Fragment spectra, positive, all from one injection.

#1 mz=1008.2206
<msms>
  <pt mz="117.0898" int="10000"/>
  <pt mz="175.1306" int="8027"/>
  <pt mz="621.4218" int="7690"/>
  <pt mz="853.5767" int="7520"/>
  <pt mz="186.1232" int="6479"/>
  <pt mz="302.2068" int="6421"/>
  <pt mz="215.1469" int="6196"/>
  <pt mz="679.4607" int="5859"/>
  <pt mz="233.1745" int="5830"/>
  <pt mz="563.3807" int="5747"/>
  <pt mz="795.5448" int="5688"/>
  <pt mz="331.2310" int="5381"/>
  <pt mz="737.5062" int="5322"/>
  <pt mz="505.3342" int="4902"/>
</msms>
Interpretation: Unknown. Eluted at 10.3 min.

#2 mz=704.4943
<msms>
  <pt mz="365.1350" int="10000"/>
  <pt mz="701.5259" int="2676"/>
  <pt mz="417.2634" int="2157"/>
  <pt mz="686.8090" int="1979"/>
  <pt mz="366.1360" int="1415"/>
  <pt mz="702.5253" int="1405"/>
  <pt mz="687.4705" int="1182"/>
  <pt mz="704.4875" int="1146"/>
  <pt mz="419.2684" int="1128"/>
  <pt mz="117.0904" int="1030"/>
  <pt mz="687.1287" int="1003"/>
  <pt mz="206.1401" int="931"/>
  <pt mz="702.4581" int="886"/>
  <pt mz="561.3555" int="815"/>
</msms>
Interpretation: Precursor loses NH3 to 687.4705. Eluted at 10.4 min.

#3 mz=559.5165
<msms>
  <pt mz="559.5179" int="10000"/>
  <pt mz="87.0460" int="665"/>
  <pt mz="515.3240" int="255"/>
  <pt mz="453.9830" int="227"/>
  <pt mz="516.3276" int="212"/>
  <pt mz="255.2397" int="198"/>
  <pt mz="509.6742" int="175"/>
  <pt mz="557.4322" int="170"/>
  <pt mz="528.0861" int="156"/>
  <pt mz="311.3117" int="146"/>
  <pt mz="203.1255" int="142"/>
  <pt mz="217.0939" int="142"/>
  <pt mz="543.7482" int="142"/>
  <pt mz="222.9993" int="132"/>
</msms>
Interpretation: Ion formula probably C34H68N2NaO2+. Another ion of the same compound would help confirm this. Eluted at 10.4 min.

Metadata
Source: Homo sapiens
MS platform: maXis
Study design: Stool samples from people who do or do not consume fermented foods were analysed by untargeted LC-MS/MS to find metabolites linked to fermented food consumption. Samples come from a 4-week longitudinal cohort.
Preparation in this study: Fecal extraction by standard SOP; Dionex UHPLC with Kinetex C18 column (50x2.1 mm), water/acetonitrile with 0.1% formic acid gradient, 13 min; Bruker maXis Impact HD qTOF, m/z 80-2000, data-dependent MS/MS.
Material: feces
Study: Danone fermentation study
Keywords: fecal, fermentation, fermented foods
